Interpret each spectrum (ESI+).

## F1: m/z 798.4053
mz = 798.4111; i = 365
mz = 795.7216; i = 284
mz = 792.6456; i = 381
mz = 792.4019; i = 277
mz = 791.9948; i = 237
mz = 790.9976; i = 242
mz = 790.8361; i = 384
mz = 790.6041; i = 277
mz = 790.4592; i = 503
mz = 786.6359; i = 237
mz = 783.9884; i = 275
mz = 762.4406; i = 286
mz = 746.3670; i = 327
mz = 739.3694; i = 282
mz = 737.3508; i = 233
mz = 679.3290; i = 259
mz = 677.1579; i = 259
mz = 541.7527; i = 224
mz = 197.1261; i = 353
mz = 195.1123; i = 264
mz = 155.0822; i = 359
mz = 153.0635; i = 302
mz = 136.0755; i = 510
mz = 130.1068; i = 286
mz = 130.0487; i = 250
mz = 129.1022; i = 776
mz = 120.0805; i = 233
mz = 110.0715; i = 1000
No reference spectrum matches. Formula: undetermined. Fragments with one fitting formula: 120.0805 C8H10N+. The spectrum may be mixed. RT 14.7 min. Energy setting: 15.

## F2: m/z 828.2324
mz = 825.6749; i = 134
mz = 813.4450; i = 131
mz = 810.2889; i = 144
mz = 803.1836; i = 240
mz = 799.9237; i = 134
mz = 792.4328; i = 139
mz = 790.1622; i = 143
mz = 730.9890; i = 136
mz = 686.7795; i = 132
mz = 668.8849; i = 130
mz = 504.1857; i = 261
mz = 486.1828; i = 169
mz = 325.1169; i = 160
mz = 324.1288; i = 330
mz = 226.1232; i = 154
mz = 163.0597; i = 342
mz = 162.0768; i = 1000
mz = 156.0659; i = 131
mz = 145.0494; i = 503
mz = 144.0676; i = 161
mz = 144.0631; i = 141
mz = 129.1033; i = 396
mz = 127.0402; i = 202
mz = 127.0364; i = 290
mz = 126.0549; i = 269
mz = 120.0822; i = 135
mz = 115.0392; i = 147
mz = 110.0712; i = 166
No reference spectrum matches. Formula: undetermined. Fragments with one fitting formula: 156.0659 C7H10NO3+, 115.0392 C5H7O3+, 110.0712 C5H8N3+. The spectrum may be mixed. RT 14.7 min. Energy setting: 15.

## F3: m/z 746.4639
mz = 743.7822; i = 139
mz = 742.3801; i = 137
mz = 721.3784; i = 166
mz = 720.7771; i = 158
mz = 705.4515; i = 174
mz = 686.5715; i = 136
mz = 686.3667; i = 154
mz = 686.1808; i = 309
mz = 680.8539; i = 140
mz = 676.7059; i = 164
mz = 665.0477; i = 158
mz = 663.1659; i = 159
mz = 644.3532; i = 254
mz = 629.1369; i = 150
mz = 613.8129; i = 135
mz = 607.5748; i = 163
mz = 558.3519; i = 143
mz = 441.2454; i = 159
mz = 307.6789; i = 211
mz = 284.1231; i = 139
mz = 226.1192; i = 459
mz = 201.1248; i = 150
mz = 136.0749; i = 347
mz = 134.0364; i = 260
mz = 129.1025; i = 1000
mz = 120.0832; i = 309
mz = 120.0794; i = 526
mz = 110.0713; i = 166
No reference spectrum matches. Formula: undetermined. Fragments with one fitting formula: 129.1025 C6H13N2O+. The spectrum may be mixed. RT 14.8 min. Energy setting: 15.

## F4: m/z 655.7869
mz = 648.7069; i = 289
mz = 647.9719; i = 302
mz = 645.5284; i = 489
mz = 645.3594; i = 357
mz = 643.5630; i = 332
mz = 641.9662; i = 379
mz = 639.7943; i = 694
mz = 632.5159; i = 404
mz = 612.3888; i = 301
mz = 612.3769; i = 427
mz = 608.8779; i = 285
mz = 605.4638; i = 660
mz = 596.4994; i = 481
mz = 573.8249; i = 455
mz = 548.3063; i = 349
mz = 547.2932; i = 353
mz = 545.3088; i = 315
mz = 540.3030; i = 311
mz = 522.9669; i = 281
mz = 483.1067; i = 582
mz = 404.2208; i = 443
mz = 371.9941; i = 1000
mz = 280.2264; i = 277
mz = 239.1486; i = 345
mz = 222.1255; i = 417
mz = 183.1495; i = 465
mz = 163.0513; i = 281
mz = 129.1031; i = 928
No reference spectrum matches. Formula: undetermined. Fragments with one fitting formula: 129.1031 C6H13N2O+. The spectrum may be mixed. RT 14.9 min. Energy setting: 15.

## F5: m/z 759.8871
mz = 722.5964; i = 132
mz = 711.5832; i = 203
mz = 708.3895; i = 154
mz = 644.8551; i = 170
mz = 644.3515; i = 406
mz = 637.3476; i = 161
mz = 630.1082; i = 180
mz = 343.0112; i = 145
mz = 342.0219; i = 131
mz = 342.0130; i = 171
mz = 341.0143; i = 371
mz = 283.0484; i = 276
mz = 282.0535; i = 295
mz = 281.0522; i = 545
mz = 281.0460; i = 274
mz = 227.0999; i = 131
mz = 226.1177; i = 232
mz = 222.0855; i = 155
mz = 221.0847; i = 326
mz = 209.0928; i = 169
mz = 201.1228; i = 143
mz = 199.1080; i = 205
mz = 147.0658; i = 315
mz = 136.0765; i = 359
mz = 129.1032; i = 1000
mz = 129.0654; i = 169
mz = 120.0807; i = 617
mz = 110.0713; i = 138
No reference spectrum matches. Formula: undetermined. Fragments with one fitting formula: 136.0765 C8H10NO+, 129.1032 C6H13N2O+, 129.0654 C5H9N2O2+, 120.0807 C8H10N+. The spectrum may be mixed. RT 14.9 min. Energy setting: 15.

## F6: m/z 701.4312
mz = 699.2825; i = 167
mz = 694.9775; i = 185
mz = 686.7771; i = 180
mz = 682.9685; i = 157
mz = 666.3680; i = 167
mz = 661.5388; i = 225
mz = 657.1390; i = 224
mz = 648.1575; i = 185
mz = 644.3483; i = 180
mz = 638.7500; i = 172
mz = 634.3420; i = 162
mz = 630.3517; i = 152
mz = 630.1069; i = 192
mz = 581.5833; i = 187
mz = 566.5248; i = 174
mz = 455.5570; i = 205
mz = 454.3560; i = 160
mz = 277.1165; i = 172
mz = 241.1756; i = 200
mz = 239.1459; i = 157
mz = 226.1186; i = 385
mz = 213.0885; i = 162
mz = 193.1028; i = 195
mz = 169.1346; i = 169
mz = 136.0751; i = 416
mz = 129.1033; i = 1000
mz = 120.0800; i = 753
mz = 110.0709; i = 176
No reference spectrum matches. Formula: undetermined. Fragments with one fitting formula: 120.0800 C8H10N+, 110.0709 C5H8N3+. The spectrum may be mixed. RT 14.9 min. Energy setting: 15.

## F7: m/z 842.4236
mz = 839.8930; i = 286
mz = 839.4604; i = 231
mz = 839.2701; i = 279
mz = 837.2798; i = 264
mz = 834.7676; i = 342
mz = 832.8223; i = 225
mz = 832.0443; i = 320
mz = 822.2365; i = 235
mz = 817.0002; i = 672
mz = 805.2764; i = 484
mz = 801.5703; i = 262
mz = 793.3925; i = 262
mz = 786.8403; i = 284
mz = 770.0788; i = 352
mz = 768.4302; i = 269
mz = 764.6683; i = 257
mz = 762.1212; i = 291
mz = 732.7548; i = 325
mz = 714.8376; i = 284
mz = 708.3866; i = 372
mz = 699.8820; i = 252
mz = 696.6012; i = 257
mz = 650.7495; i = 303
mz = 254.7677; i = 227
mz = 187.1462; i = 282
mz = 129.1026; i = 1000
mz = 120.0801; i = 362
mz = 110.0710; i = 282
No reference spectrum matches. Formula: undetermined. Fragments with one fitting formula: 129.1026 C6H13N2O+, 120.0801 C8H10N+, 110.0710 C5H8N3+. The spectrum may be mixed. RT 15.0 min. Energy setting: 15.

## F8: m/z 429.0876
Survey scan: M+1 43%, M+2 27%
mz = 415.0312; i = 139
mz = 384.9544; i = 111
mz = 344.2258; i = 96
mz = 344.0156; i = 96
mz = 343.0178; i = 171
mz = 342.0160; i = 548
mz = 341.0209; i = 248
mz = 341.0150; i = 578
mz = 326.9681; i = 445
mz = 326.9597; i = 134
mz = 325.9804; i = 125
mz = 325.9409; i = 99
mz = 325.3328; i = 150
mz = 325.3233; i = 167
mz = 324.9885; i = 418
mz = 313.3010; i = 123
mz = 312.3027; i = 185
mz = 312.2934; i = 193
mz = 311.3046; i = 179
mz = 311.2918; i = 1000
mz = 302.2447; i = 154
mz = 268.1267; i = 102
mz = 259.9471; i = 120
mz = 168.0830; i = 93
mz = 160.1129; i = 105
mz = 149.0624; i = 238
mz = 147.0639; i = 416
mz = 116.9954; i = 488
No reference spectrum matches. Formula: undetermined. Fragments with one fitting formula: 160.1129 C11H14N+. RT 18.6 min. Energy setting: 15.

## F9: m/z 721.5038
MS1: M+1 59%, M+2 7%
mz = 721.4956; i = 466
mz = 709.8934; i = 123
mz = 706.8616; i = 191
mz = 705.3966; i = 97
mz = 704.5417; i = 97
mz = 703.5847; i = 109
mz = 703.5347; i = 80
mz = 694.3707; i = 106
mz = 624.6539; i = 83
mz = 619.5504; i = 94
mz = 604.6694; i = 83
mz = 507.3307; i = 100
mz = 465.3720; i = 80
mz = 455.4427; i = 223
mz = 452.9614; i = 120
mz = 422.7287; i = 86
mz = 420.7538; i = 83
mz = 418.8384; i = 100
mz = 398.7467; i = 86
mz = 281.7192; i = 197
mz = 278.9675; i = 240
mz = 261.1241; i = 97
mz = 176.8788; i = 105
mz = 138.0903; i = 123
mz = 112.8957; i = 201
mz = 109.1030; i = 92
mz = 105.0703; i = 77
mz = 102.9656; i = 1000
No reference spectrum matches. Formula: undetermined. Fragments with one fitting formula: 105.0703 C8H9+. RT 23.1 min. Energy setting: 15.

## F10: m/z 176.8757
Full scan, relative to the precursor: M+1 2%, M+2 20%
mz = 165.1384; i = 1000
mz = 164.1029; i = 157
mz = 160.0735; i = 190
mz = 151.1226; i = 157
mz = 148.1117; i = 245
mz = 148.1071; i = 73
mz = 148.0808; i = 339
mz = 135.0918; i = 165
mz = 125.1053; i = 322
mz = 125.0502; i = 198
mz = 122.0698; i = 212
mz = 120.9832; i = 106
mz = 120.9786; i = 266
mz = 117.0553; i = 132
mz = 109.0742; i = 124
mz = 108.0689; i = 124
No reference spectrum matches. Formula: undetermined. RT 23.9 min. Energy setting: 15.

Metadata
Mass spectrometer: Waters SYNAPT G2-S
